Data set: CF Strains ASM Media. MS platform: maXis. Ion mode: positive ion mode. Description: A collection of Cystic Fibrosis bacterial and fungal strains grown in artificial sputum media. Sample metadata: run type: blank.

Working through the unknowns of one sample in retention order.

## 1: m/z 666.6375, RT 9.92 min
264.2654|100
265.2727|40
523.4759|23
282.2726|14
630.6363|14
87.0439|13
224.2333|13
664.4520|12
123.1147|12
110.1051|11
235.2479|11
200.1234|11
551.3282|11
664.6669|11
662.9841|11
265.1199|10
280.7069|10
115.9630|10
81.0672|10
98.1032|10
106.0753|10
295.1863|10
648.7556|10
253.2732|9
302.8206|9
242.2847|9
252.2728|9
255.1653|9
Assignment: Ion formula probably C42H84NO4+. Much of the strong signal is not assigned to this ion.

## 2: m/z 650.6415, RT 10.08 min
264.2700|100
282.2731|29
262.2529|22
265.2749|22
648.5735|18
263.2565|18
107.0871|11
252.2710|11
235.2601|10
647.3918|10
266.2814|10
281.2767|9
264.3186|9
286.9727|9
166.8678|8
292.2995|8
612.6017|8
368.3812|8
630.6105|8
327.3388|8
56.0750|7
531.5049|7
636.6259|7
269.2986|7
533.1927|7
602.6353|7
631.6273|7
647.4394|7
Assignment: Ion C42H84NO3+, likely [M+H]+ of C42H83NO3; structure open.

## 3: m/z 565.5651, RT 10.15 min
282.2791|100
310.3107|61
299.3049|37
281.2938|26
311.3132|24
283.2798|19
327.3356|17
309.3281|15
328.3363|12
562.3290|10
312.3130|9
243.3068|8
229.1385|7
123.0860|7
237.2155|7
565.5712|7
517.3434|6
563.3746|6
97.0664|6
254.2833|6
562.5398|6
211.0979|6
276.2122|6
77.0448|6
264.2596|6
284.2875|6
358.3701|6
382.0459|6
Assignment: [M+H]+ of C36H72N2O2; a weak lead is N-[2-(hexadecanoylamino)ethyl]octadecanamide, CCCCCCCCCCCCCCCCCC(=O)NCCNC(=O)CCCCCCCCCCCCCCC or something close to it. Confidence 0.70.
Annotated peaks: m/z 254.2833 C17H36N+; m/z 281.2938 C18H37N2+; m/z 282.2791 C18H36NO+; m/z 299.3049 C18H39N2O+; m/z 309.3281 C20H41N2+; m/z 310.3107 C20H40NO+; m/z 327.3356 C20H43N2O+; m/z 358.3701 C22H48NO2+; m/z 565.5712 precursor
Ranked candidates for C36H72N2O2 [M+H]+: N-[2-(hexadecanoylamino)ethyl]octadecanamide, CCCCCCCCCCCCCCCCCC(=O)NCCNC(=O)CCCCCCCCCCCCCCC 0.70; none of these 0.30

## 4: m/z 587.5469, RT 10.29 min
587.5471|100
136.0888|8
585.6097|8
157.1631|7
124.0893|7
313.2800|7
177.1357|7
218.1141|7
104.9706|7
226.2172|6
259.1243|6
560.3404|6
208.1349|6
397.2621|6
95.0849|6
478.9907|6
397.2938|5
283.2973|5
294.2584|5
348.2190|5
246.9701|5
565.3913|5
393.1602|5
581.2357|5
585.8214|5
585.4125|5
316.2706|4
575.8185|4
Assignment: Composition C36H72N2NaO2+; not identified further. This ion alone may not settle the call.

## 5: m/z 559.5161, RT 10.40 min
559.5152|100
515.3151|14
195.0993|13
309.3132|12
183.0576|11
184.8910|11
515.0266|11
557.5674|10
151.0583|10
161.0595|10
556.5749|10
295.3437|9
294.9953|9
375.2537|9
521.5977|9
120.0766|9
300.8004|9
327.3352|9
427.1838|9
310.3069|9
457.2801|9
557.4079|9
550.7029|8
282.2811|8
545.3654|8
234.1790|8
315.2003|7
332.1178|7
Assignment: Ion formula probably C34H68N2NaO2+. This ion alone may not settle the call.

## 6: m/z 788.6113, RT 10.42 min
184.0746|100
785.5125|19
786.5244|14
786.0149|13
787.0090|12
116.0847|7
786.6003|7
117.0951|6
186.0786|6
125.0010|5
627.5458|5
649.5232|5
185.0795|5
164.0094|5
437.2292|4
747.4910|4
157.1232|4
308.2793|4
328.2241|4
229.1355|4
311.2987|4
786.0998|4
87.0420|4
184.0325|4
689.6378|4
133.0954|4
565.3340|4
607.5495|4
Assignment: Ion C44H87NO8P+, likely [M+H]+ of C44H86NO8P; structure open. Confidence 0.90.
Annotated peaks: m/z 125.0010 C2H6O4P+; m/z 157.1232 C9H17O2+; m/z 164.0094 C4H7NO4P+; m/z 328.2241 C14H35NO5P+; m/z 437.2292 C20H38O8P+; m/z 627.5458 C38H76O4P+

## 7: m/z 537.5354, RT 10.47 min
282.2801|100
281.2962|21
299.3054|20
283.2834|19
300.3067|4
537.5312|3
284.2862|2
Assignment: [M+H]+ of C34H68N2O2; a weak lead is N-[2-(hexadecanoylamino)ethyl]hexadecanamide, CCCCCCCCCCCCCCCC(=O)NCCNC(=O)CCCCCCCCCCCCCCC or something close to it. Confidence 0.68.
Annotated peaks: m/z 281.2962 C18H37N2+; m/z 282.2801 C18H36NO+; m/z 299.3054 C18H39N2O+; m/z 537.5312 precursor
Ranked candidates for C34H68N2O2 [M+H]+: N-[2-(hexadecanoylamino)ethyl]hexadecanamide, CCCCCCCCCCCCCCCC(=O)NCCNC(=O)CCCCCCCCCCCCCCC 0.68; none of these 0.32

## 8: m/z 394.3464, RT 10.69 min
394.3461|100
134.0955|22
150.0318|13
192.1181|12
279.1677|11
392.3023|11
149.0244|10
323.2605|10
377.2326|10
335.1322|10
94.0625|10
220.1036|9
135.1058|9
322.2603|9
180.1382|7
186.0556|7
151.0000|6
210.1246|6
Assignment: Ion formula probably C28H44N+. A better scan would help confirm this.

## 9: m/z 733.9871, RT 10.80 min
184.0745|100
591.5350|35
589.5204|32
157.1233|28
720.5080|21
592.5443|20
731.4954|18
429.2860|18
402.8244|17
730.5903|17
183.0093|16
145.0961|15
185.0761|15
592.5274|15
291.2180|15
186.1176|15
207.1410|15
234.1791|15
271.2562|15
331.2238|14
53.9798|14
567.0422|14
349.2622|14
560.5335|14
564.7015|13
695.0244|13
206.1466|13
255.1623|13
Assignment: By mass alone: 157.1233 C9H17O2+, 145.0961 C6H13N2O2+. Formula: undetermined. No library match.

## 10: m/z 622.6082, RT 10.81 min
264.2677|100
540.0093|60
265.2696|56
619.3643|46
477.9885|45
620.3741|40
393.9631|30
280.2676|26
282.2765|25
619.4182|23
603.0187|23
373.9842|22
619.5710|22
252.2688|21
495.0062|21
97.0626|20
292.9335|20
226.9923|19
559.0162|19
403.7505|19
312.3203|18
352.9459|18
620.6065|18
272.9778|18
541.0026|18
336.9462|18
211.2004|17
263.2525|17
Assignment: Ion formula probably C40H80NO3+. A better scan would help confirm this.

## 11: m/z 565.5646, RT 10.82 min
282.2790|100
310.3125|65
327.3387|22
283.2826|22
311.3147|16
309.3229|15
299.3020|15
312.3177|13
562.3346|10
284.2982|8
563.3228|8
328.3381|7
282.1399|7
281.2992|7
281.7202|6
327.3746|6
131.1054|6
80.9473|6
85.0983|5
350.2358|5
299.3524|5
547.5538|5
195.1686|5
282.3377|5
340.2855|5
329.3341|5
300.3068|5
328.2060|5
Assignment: Ion formula probably C36H73N2O2+. Confidence 0.57.
Annotated peaks: m/z 131.1054 C7H15O2+; m/z 282.2790 C18H36NO+; m/z 310.3125 C20H40NO+; m/z 327.3387 C20H43N2O+; m/z 327.3746 C21H47N2+; m/z 547.5538 C36H71N2O+ (H2O lost)
Ranked candidates for C36H72N2O2 [M+H]+: N-[2-(hexadecanoylamino)ethyl]octadecanamide, CCCCCCCCCCCCCCCCCC(=O)NCCNC(=O)CCCCCCCCCCCCCCC 0.20; N-[4-(hexadecanoylamino)butyl]hexadecanamide, CCCCCCCCCCCCCCCC(=O)NCCCCNC(=O)CCCCCCCCCCCCCCC 0.07; none of these 0.73

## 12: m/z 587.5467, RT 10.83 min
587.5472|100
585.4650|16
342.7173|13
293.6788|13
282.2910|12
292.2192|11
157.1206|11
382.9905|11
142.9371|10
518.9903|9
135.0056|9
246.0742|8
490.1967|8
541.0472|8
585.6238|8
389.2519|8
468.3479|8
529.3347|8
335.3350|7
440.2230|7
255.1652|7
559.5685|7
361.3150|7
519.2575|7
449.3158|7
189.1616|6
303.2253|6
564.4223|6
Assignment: Ion formula probably C36H72N2NaO2+. This ion alone may not settle the call.

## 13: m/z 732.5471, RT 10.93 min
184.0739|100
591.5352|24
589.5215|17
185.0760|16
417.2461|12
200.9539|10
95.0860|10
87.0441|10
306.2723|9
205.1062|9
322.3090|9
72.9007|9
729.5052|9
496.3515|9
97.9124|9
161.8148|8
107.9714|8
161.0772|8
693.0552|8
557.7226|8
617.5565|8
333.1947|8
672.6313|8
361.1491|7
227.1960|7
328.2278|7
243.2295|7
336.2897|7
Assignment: By mass alone: 95.0860 C7H11+, 87.0441 C4H7O2+. Formula: undetermined. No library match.

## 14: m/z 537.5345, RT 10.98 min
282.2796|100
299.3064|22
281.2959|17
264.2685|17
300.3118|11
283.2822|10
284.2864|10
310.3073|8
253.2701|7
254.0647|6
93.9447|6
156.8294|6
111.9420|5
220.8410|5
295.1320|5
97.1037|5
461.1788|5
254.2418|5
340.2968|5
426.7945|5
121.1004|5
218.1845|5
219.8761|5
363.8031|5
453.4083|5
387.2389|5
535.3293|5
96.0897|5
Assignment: Ion formula probably C34H69N2O2+. Confidence 0.78.
Annotated peaks: m/z 121.1004 C9H13+; m/z 264.2685 C18H34N+; m/z 281.2959 C18H37N2+; m/z 282.2796 C18H36NO+; m/z 299.3064 C18H39N2O+
Ranked candidates for C34H68N2O2 [M+H]+: N-[2-(hexadecanoylamino)ethyl]hexadecanamide, CCCCCCCCCCCCCCCC(=O)NCCNC(=O)CCCCCCCCCCCCCCC 0.29; 2-hexyl-N-[2-(2-hexyldecanoylamino)ethyl]decanamide, CCCCCCCCC(CCCCCC)C(=O)NCCNC(=O)C(CCCCCC)CCCCCCCC 0.04; none of these 0.67

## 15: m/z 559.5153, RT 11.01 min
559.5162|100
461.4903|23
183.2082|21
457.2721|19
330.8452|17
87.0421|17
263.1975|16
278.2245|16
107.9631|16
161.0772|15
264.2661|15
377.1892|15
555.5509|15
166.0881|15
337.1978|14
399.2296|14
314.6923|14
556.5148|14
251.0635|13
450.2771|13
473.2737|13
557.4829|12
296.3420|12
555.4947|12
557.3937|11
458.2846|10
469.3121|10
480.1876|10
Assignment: Ion formula probably C34H68N2NaO2+. This ion alone may not settle the call.

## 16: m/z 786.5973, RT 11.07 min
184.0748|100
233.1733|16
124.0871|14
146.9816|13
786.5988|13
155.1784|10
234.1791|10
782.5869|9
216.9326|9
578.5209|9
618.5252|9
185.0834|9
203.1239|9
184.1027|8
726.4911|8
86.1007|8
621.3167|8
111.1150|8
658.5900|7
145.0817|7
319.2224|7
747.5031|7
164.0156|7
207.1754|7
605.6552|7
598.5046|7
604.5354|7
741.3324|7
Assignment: Ion formula probably C44H85NO8P+. Class: Glycerophospholipids. Confidence 0.74.
Annotated peaks: m/z 155.1784 C11H23+; m/z 207.1754 C14H23O+; m/z 233.1733 C12H25O4+; m/z 605.6552 C42H85O+; m/z 658.5900 C39H81NO4P+; m/z 786.5988 precursor

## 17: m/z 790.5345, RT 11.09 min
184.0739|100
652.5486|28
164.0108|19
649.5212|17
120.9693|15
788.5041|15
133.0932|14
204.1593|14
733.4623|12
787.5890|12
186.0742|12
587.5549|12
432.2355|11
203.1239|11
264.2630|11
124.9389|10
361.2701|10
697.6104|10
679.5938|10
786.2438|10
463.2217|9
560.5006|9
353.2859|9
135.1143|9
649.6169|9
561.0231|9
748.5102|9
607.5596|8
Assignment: Ion formula probably C45H77NO8P+. Confidence 0.54.
Annotated peaks: m/z 120.9693 C2H2O4P+; m/z 164.0108 C4H7NO4P+; m/z 184.0739 C5H15NO4P+; m/z 204.1593 C10H22NO3+; m/z 353.2859 C25H37O+; m/z 463.2217 C25H36O6P+; m/z 587.5549 C43H71+; m/z 649.5212 C43H69O4+

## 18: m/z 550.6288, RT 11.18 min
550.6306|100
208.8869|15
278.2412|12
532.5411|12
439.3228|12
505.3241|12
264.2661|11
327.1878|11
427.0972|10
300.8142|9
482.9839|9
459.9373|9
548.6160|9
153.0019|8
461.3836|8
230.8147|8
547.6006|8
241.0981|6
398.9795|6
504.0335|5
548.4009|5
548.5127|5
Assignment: Ion formula probably C38H80N+.

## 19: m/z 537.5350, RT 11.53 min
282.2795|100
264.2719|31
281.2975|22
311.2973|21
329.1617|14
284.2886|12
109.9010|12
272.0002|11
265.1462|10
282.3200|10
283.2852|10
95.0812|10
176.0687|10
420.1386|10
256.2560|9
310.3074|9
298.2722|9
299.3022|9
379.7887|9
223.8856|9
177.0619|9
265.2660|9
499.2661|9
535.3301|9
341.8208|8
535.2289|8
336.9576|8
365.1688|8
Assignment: Ion formula probably C34H69N2O2+. A better scan would help confirm this.
